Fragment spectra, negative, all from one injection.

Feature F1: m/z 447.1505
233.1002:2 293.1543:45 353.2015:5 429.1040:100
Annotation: Tentative composition C19H27O12-. Another ion of the same compound would help confirm this. Much of the strong signal is not assigned to this ion. It comes off at 1723 s. Collision energy 35.

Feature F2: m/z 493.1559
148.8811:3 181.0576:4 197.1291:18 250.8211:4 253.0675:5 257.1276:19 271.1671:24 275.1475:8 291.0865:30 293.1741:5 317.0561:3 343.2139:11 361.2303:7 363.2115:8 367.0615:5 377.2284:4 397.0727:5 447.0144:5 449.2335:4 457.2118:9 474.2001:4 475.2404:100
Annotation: Tentative composition C20H29O14-. A better scan would help confirm this. Much of the strong signal is not assigned to this ion. It comes off at 1733 s. Collision energy 35.

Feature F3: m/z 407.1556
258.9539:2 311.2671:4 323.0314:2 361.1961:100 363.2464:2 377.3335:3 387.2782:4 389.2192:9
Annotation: The ion is C17H27O11-. A better scan would help confirm this. Much of the strong signal is not assigned to this ion. It comes off at 1716 s. Collision energy 35.

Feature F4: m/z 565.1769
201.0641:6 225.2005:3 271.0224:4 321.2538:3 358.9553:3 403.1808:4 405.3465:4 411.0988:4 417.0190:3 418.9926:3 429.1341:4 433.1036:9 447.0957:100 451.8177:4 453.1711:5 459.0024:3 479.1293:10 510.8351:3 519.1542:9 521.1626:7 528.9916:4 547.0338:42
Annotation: Tentative composition C23H33O16-. A better scan would help confirm this. It comes off at 1726 s. Collision energy 35.

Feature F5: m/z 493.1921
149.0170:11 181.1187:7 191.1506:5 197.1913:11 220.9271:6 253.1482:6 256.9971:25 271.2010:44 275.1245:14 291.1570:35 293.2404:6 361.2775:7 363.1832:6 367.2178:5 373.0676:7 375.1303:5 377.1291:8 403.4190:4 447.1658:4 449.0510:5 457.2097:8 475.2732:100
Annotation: Tentative composition C21H33O13-. Another ion of the same compound would help confirm this. Much of the strong signal is not assigned to this ion. The spectrum may be mixed. It comes off at 1709 s. Collision energy 35.

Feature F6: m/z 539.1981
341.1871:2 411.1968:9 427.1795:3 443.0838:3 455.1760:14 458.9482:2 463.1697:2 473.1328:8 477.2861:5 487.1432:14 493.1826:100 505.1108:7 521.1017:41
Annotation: Tentative composition C22H35O15-. A better scan would help confirm this. Much of the strong signal is not assigned to this ion. It comes off at 1708 s. Collision energy 35.

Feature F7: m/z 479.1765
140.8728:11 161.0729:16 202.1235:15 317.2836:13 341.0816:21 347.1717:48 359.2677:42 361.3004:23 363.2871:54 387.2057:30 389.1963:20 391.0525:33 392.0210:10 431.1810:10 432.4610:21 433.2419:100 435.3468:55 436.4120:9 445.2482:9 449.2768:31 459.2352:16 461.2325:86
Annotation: Tentative composition C20H31O13-. Much of the strong signal is not assigned to this ion. It comes off at 1716 s. Collision energy 35.

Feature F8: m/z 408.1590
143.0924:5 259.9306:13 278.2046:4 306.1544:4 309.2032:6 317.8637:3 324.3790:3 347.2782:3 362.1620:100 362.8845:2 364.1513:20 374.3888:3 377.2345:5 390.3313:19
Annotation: Tentative composition C17H27O11-. The selected precursor is its M+1 isotope peak. It comes off at 1716 s. Collision energy 35.

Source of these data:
Listed for the study as a whole: Petroselinum crispum, blank sample
Acquired on: LTQ-FT (Thermo Fisher Scientific)
Sample: cultivar: Paramount; treatment: greenhouse grown, 15N labeled; tissue: shoot
Data set: LC-MS analysis of parsley
